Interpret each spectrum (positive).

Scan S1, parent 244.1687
- mz 101.9462 intens 3
- mz 106.0737 intens 2
- mz 120.0804 intens 2 <C8H10N+>
- mz 152.0588 intens 2
- mz 154.0697 intens 2
- mz 159.0675 intens 43
- mz 160.0687 intens 11
- mz 171.0322 intens 2
- mz 172.0758 intens 32 <C11H10NO+ loss of C5H12>
- mz 173.0774 intens 4
- mz 175.9181 intens 2
- mz 184.0784 intens 6
- mz 185.0864 intens 5
- mz 186.0920 intens 3 <C12H12NO+ loss of C4H10>
- mz 190.1265 intens 2
- mz 242.1511 intens 9
- mz 244.1691 intens 100 <C16H22NO+ (precursor)>
Best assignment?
Tentative composition C16H22NO+. This scan alone may not settle the call. RT 215 s.
Chance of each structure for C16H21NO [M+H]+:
- 8% HHQ, CCCCCCCc1cc(=O)c2ccccc2[nH]1
- 6% 2-(5-methylhexyl)-1H-quinolin-4-one, CC(C)CCCCc1cc(=O)c2ccccc2[nH]1
- 86% something else

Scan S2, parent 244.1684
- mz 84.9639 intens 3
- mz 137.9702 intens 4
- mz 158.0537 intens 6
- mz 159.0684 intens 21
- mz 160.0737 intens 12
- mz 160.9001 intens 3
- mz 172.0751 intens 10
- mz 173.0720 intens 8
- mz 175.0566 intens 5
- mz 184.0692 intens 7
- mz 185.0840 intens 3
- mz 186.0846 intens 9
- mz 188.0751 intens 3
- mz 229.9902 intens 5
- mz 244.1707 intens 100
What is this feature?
Likely formula C16H21NO ([M+H]+, ion C16H22NO+). RT 240 s.

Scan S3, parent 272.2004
- mz 146.0595 intens 2
- mz 158.0592 intens 2
- mz 159.0687 intens 45
- mz 160.0725 intens 6
- mz 162.0534 intens 2
- mz 168.0805 intens 2
- mz 172.0761 intens 18 <C11H10NO+>
- mz 173.0828 intens 5
- mz 184.0750 intens 13
- mz 185.0819 intens 9
- mz 186.0918 intens 8 <C12H12NO+ loss of C6H14>
- mz 198.0885 intens 2
- mz 270.1862 intens 22
- mz 272.2016 intens 100 <C18H26NO+ (precursor)>
Best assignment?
[M+H]+ of C18H25NO; best candidate, uncertain: 2-Nonylquinolin-4(1h)-One, CCCCCCCCCc1cc(=O)c2ccccc2[nH]1. Class: Quinolines and derivatives. RT 252 s.
Chance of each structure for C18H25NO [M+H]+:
- 65% 2-Nonylquinolin-4(1h)-One, CCCCCCCCCc1cc(=O)c2ccccc2[nH]1
- 4% 3-methyl-2-octyl-1H-quinolin-4-one, CCCCCCCCc1[nH]c2ccccc2c(=O)c1C
- 31% something else

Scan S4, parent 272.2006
- mz 158.0600 intens 1 <C10H8NO+>
- mz 159.0684 intens 25
- mz 160.0720 intens 3
- mz 168.0782 intens 1
- mz 172.0748 intens 14 <C11H10NO+>
- mz 173.0806 intens 2
- mz 184.0758 intens 7
- mz 185.0811 intens 4
- mz 186.0878 intens 2
- mz 270.1845 intens 10
- mz 272.2018 intens 100 <C18H26NO+ (precursor)>
What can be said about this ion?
Likely 2-Nonylquinolin-4(1h)-One, CCCCCCCCCc1cc(=O)c2ccccc2[nH]1 or a close isomer (C18H25NO, [M+H]+). Class: Quinolines and derivatives. RT 267 s.
Chance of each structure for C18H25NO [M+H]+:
- 33% 2-Nonylquinolin-4(1h)-One, CCCCCCCCCc1cc(=O)c2ccccc2[nH]1
- 4% 3-methyl-2-octyl-1H-quinolin-4-one, CCCCCCCCc1[nH]c2ccccc2c(=O)c1C
- 63% something else

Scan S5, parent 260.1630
- mz 119.0452 intens 1
- mz 145.0519 intens 2
- mz 146.0593 intens 5 <C9H8NO+>
- mz 147.0673 intens 5
- mz 159.0692 intens 6
- mz 162.0507 intens 3
- mz 175.0627 intens 49
- mz 176.0668 intens 3
- mz 186.0575 intens 6
- mz 187.0587 intens 1
- mz 188.0728 intens 4
- mz 189.0800 intens 2
- mz 200.1031 intens 2
- mz 258.1572 intens 5
- mz 260.1638 intens 100
Annotation?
Likely formula C16H21NO2 ([M+H]+, ion C16H22NO2+). RT 263 s.
Chance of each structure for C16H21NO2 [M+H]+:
- 24% 2-heptyl-3-hydroxy-4(1H)-Quinolone, CCCCCCCc1nc2ccccc2c(O)c1O
- 76% something else

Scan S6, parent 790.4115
- mz 120.0836 intens 4
- mz 136.0759 intens 16 <C8H10NO+>
- mz 155.0800 intens 8
- mz 217.1371 intens 10
- mz 229.1529 intens 74 <C11H21N2O3+>
- mz 230.1527 intens 14 <C15H20NO+>
- mz 233.1266 intens 33
- mz 240.1637 intens 4
- mz 245.1302 intens 12
- mz 252.1305 intens 4 <C7H18N5O5+>
- mz 261.1231 intens 17 <C14H17N2O3+>
- mz 286.1758 intens 25
- mz 337.2166 intens 4
- mz 383.2268 intens 100
- mz 384.2288 intens 22
- mz 385.2261 intens 6
- mz 390.1672 intens 11
- mz 408.1917 intens 4
- mz 409.1976 intens 4
- mz 530.2908 intens 8
- mz 627.3695 intens 5
- mz 790.4176 intens 20 <C41H56N7O9+ (precursor)>
Identity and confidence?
Likely CCC(C)C(NC(=O)C1CCCN1C(=O)CNC(=O)C1CCCN1C(=O)C(Cc1ccccc1)NC(=O)C1CCCN1C(=O)C(N)Cc1ccc(O)cc1)C(=O)O or a close isomer (C41H55N7O9, [M+H]+). RT 176 s.
Chance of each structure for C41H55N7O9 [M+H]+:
- 70% CCC(C)C(NC(=O)C1CCCN1C(=O)CNC(=O)C1CCCN1C(=O)C(Cc1ccccc1)NC(=O)C1CCCN1C(=O)C(N)Cc1ccc(O)cc1)C(=O)O
- 30% something else

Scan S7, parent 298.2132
- mz 120.0485 intens 1
- mz 130.0625 intens 2
- mz 132.9628 intens 2
- mz 144.0477 intens 2
- mz 158.0589 intens 4 <C10H8NO+>
- mz 159.0676 intens 19
- mz 160.0684 intens 4
- mz 162.0547 intens 2
- mz 172.0742 intens 32 <C11H10NO+>
- mz 173.0834 intens 5
- mz 174.0881 intens 1
- mz 176.0693 intens 3
- mz 183.0635 intens 1
- mz 184.0764 intens 4 <C12H10NO+>
- mz 186.0928 intens 1 <C12H12NO+>
- mz 198.0942 intens 3
- mz 212.1101 intens 2
- mz 214.1209 intens 2 <C14H16NO+ loss of C6H12>
- mz 276.0021 intens 1
- mz 282.1961 intens 1
- mz 296.1974 intens 3
- mz 298.2150 intens 100 <C20H28NO+ (precursor)>
Annotation?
[M+H]+ of C20H27NO; a weak lead is CCCCCCCCC=CCc1cc(=O)c2ccccc2[nH]1 or something close to it. Class: Quinolines and derivatives. RT 267 s.
Chance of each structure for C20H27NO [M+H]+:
- 50% CCCCCCCCC=CCc1cc(=O)c2ccccc2[nH]1
- 6% 2-[(E)-dec-1-enyl]-1-methylquinolin-4-one, CCCCCCCCC=Cc1cc(=O)c2ccccc2n1C
- 4% 2-octyl-1-prop-1-enylquinolin-4-one, CC=Cn1c(CCCCCCCC)cc(=O)c2ccccc21
- 40% something else

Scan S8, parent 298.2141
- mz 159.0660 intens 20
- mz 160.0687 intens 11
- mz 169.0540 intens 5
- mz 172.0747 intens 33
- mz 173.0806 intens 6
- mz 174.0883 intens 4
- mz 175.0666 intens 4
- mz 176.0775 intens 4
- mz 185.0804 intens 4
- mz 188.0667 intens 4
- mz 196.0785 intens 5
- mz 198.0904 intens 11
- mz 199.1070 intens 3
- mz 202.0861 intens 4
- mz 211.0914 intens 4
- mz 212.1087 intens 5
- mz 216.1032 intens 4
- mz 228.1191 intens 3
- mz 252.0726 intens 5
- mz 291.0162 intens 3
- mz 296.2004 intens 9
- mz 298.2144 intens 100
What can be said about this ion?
Likely CCCCCCCCC=CCc1cc(=O)c2ccccc2[nH]1 or a close isomer (C20H27NO, [M+H]+). RT 257 s.

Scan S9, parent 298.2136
- mz 116.0529 intens 4
- mz 143.1237 intens 4
- mz 158.0631 intens 10
- mz 159.0674 intens 68
- mz 160.0787 intens 10
- mz 161.0782 intens 4
- mz 172.0761 intens 75 <C11H10NO+>
- mz 173.0808 intens 11
- mz 175.0592 intens 6
- mz 184.0824 intens 8
- mz 185.0803 intens 8
- mz 186.0964 intens 16
- mz 187.0975 intens 4
- mz 198.0872 intens 6
- mz 210.0959 intens 4
- mz 212.1017 intens 5
- mz 214.1212 intens 7 <C14H16NO+ loss of C6H12>
- mz 215.1297 intens 4
- mz 226.1113 intens 5
- mz 232.9288 intens 5
- mz 296.2035 intens 5
- mz 298.2158 intens 100 <C20H28NO+ (precursor)>
Annotation?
Likely formula C20H27NO ([M+H]+, ion C20H28NO+). Class: Quinolines and derivatives. RT 261 s.
Chance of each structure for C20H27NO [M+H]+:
- 31% 2-[(Z)-undec-4-enyl]-1H-quinolin-4-one, CCCCCCC=CCCCc1cc(=O)c2ccccc2[nH]1
- 69% something else

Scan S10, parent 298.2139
- mz 130.0685 intens 3
- mz 145.0594 intens 5
- mz 146.0591 intens 3 <C9H8NO+>
- mz 158.0549 intens 7
- mz 159.0666 intens 39
- mz 160.0743 intens 7 <C10H10NO+>
- mz 162.0533 intens 3
- mz 172.0739 intens 39 <C11H10NO+>
- mz 173.0803 intens 11
- mz 174.0378 intens 4
- mz 177.0443 intens 3
- mz 186.0963 intens 5
- mz 187.0889 intens 3
- mz 197.0704 intens 3
- mz 198.0893 intens 4 <C13H12NO+>
- mz 199.1069 intens 5
- mz 216.0938 intens 3
- mz 219.0837 intens 4
- mz 228.1479 intens 3
- mz 235.0935 intens 3
- mz 296.1997 intens 7
- mz 298.2170 intens 100 <C20H28NO+ (precursor)>
What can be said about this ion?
Likely formula C20H27NO ([M+H]+, ion C20H28NO+). Class: Quinolines and derivatives. RT 259 s.
Chance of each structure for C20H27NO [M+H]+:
- 31% 2-[(Z)-undec-4-enyl]-1H-quinolin-4-one, CCCCCCC=CCCCc1cc(=O)c2ccccc2[nH]1
- 69% something else

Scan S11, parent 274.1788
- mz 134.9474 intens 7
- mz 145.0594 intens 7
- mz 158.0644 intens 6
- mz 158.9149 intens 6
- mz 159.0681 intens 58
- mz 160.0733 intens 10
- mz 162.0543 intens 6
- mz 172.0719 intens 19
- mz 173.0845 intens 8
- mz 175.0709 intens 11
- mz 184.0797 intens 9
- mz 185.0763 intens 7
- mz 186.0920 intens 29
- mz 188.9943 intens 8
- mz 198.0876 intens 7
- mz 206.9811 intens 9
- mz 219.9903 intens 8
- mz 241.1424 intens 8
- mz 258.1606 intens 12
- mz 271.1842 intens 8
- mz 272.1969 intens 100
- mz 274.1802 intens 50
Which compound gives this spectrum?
Tentative composition C17H24NO2+. This scan alone may not settle the call. RT 238 s.

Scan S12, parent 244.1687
- mz 130.0609 intens 4
- mz 158.0608 intens 3 <C10H8NO+ loss of C6H14>
- mz 159.0675 intens 50
- mz 160.0687 intens 9
- mz 168.0804 intens 2
- mz 172.0738 intens 22 <C11H10NO+ loss of C5H12>
- mz 173.0772 intens 6
- mz 174.0795 intens 2
- mz 184.0725 intens 6
- mz 185.0757 intens 5
- mz 231.9468 intens 2
- mz 242.1499 intens 5
- mz 244.1670 intens 100 <C16H22NO+ (precursor)>
What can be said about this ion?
Tentative composition C16H22NO+. This scan alone may not settle the call. RT 223 s.

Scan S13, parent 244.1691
- mz 118.0662 intens 1
- mz 130.0658 intens 2 <C9H8N+>
- mz 158.0572 intens 2
- mz 159.0682 intens 40
- mz 160.0706 intens 10
- mz 161.0778 intens 3
- mz 162.0529 intens 2
- mz 172.0746 intens 13 <C11H10NO+ (piece *CCc1cc(=O)c2ccccc2[nH]1)>
- mz 173.0769 intens 3
- mz 184.0778 intens 4
- mz 185.0791 intens 2
- mz 186.0910 intens 3 <C12H12NO+ (piece *CCCc1cc(=O)c2ccccc2[nH]1)>
- mz 188.0661 intens 1
- mz 225.9958 intens 1
- mz 242.1517 intens 6
- mz 244.1700 intens 100 <C16H22NO+ (precursor)>
Which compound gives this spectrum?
[M+H]+ of C16H21NO, probably HHQ, CCCCCCCc1cc(=O)c2ccccc2[nH]1. Class: Quinolines and derivatives. This scan alone may not settle the call. RT 225 s.
Chance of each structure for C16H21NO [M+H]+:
- 80% HHQ, CCCCCCCc1cc(=O)c2ccccc2[nH]1
- 20% something else

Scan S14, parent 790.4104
- mz 120.0836 intens 17
- mz 155.0819 intens 17 <C7H11N2O2+>
- mz 212.1022 intens 7 <C9H14N3O3+>
- mz 218.1320 intens 6
- mz 229.1534 intens 85 <C11H21N2O3+>
- mz 230.1514 intens 14
- mz 233.1275 intens 33 <C13H17N2O2+>
- mz 245.1251 intens 18 <C9H17N4O4+>
- mz 246.1272 intens 11 <C18H16N+>
- mz 252.1432 intens 11
- mz 261.1224 intens 19 <C14H17N2O3+>
- mz 262.1231 intens 6
- mz 286.1747 intens 23
- mz 287.1848 intens 9
- mz 337.2209 intens 6
- mz 365.2228 intens 16
- mz 383.2265 intens 100
- mz 384.2276 intens 21
- mz 408.1946 intens 12
- mz 415.1942 intens 9
- mz 530.2934 intens 20
- mz 790.4093 intens 19 <C41H56N7O9+ (precursor)>
Best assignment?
[M+H]+ of C41H55N7O9; a weak lead is CCC(C)C(NC(=O)C1CCCN1C(=O)CNC(=O)C1CCCN1C(=O)C(Cc1ccccc1)NC(=O)C1CCCN1C(=O)C(N)Cc1ccc(O)cc1)C(=O)O or something close to it. RT 173 s.
Chance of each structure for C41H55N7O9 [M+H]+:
- 65% CCC(C)C(NC(=O)C1CCCN1C(=O)CNC(=O)C1CCCN1C(=O)C(Cc1ccccc1)NC(=O)C1CCCN1C(=O)C(N)Cc1ccc(O)cc1)C(=O)O
- 3% CC(C)CC(NC(=O)C1CCCN1C(=O)CNC(=O)C1CCCN1C(=O)C(Cc1ccccc1)NC(=O)C1CCCN1C(=O)C(N)Cc1ccc(O)cc1)C(=O)O (in silico)
- 32% something else

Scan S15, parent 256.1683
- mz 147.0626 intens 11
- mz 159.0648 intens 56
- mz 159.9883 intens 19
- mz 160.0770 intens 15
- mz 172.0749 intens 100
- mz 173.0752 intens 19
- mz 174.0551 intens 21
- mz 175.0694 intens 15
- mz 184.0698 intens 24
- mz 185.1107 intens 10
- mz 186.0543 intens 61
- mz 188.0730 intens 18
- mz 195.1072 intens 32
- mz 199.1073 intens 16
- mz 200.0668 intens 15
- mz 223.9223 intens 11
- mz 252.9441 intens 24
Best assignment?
Tentative composition C17H22NO+. This scan alone may not settle the call. Some main peaks are unassigned, so the spectrum may be mixed. RT 253 s.

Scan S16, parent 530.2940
- mz 117.0785 intens 7
- mz 155.0802 intens 25
- mz 184.0762 intens 8 <C12H10NO+>
- mz 195.1161 intens 7 <C15H15+>
- mz 199.1703 intens 9 <C12H23O2+>
- mz 223.1122 intens 9 <C16H15O+>
- mz 229.1550 intens 100 <C11H21N2O3+>
- mz 230.1574 intens 22
- mz 245.1234 intens 8 <C9H17N4O4+>
- mz 256.1373 intens 8
- mz 274.1343 intens 9 <C18H16N3+>
- mz 284.1372 intens 15
- mz 303.1785 intens 9
- mz 350.1641 intens 10
- mz 358.1409 intens 9 <C18H20N3O5+>
- mz 373.1812 intens 8
- mz 380.7054 intens 10
- mz 427.1246 intens 7
- mz 431.3770 intens 7
- mz 446.0762 intens 8
- mz 489.2796 intens 7
- mz 515.1613 intens 9
Best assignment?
[M+H]+ of C27H39N5O6; a weak lead is CCC(C)C(NC(=O)C1CCCN1C(=O)CNC(=O)C1CCCN1C(=O)C(N)Cc1ccccc1)C(=O)O or something close to it. Class: Polypeptides. This scan alone may not settle the call. RT 178 s.
Chance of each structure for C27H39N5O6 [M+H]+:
- 29% CCC(C)C(NC(=O)C1CCCN1C(=O)CNC(=O)C1CCCN1C(=O)C(N)Cc1ccccc1)C(=O)O
- 7% CC(C)CC(NC(=O)C1CCCN1C(=O)CNC(=O)C1CCCN1C(=O)C(N)Cc1ccccc1)C(=O)O (in silico)
- 3% CCC(C)C(NC(=O)C1CCCN1C(=O)C(Cc1ccccc1)NC(=O)C1CCCN1C(=O)CN)C(=O)O
- 61% something else

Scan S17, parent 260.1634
- mz 130.0612 intens 2
- mz 146.0588 intens 5 <C9H8NO+>
- mz 147.0619 intens 3
- mz 159.0694 intens 7
- mz 160.0767 intens 2 <C10H10NO+>
- mz 173.0806 intens 2
- mz 175.0608 intens 34
- mz 176.0655 intens 7
- mz 177.0613 intens 2
- mz 178.0720 intens 2
- mz 184.0672 intens 2
- mz 186.0573 intens 2
- mz 188.0705 intens 10 <C11H10NO2+ loss of C5H12>
- mz 189.0762 intens 2
- mz 190.0825 intens 2
- mz 201.0911 intens 2 <C13H13O2+ loss of C3H9N>
- mz 215.1391 intens 2
- mz 225.0966 intens 2
- mz 244.1610 intens 2
- mz 253.9482 intens 2
- mz 258.1550 intens 7
- mz 260.1639 intens 100 <C16H22NO2+ (precursor)>
What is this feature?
Likely formula C16H21NO2 ([M+H]+, ion C16H22NO2+). This scan alone may not settle the call. RT 265 s.
Chance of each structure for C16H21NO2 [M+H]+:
- 25% 2-heptyl-3-hydroxy-4(1H)-Quinolone, CCCCCCCc1nc2ccccc2c(O)c1O
- 75% something else

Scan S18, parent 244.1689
- mz 130.0657 intens 2 <C9H8N+>
- mz 159.0680 intens 37
- mz 160.0715 intens 4
- mz 172.0764 intens 10 <C11H10NO+ loss of C5H12>
- mz 173.0786 intens 3
- mz 184.0757 intens 2
- mz 185.0827 intens 2
- mz 186.0838 intens 2
- mz 193.9513 intens 1
- mz 242.0245 intens 1
- mz 242.1556 intens 2
- mz 244.1704 intens 100 <C16H22NO+ (precursor)>
Identity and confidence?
Tentative composition C16H22NO+. This scan alone may not settle the call. RT 234 s.
Chance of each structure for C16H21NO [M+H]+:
- 43% HHQ, CCCCCCCc1cc(=O)c2ccccc2[nH]1
- 57% something else

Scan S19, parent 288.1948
- mz 130.0643 intens 3
- mz 159.0675 intens 22
- mz 160.0739 intens 4
- mz 172.0718 intens 9
- mz 184.0721 intens 15
- mz 185.0821 intens 5
- mz 186.0881 intens 4
- mz 198.0940 intens 5
- mz 199.1087 intens 4
- mz 200.1060 intens 4 <C13H14NO+ loss of C5H12O>
- mz 268.1841 intens 3
- mz 270.1845 intens 100 <C18H24NO+ loss of H2O>
- mz 271.1862 intens 12
- mz 286.1716 intens 3
- mz 288.1943 intens 7 <C18H26NO2+ (precursor)>
What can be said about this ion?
Tentative composition C18H26NO2+. This scan alone may not settle the call. RT 223 s.

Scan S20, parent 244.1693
- mz 120.0414 intens 1
- mz 158.0582 intens 2
- mz 159.0675 intens 45
- mz 160.0729 intens 4
- mz 168.0790 intens 1
- mz 172.0743 intens 22 <C11H10NO+ (piece *CCc1cc(=O)c2ccccc2[nH]1)>
- mz 173.0806 intens 5
- mz 184.0731 intens 5
- mz 185.0835 intens 3
- mz 186.0895 intens 2
- mz 242.1533 intens 9
- mz 244.1700 intens 100 <C16H22NO+ (precursor)>
Identity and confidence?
[M+H]+ of C16H21NO, probably HHQ, CCCCCCCc1cc(=O)c2ccccc2[nH]1. Class: Quinolines and derivatives. RT 227 s.
Chance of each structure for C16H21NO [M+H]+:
- 87% HHQ, CCCCCCCc1cc(=O)c2ccccc2[nH]1
- 13% something else

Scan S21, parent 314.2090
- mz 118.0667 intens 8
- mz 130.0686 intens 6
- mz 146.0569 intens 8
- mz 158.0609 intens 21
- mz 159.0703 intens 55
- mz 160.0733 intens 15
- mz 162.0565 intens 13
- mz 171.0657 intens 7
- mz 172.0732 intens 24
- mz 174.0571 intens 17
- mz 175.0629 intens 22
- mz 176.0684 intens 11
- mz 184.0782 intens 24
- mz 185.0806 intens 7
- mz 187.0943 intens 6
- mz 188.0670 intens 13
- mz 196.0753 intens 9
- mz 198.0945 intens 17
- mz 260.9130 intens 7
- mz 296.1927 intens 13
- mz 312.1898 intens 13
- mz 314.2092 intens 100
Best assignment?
Likely formula C20H27NO2 ([M+H]+, ion C20H28NO2+). Some main peaks are unassigned, so the spectrum may be mixed. RT 263 s.

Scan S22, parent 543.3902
- mz 269.2595 intens 3
- mz 270.1841 intens 31 <C18H24NO+>
- mz 271.1895 intens 13
- mz 272.2014 intens 100 <C18H26NO+>
- mz 273.2048 intens 16
- mz 274.1971 intens 4
- mz 381.6509 intens 3
Best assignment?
Tentative composition C36H51N2O2+. RT 263 s.

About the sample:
Source: Pseudomonas aeruginosa
MS platform: microTOF LC
Sample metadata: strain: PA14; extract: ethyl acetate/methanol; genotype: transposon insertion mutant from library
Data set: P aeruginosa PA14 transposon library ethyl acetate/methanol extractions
Tags: proteomics
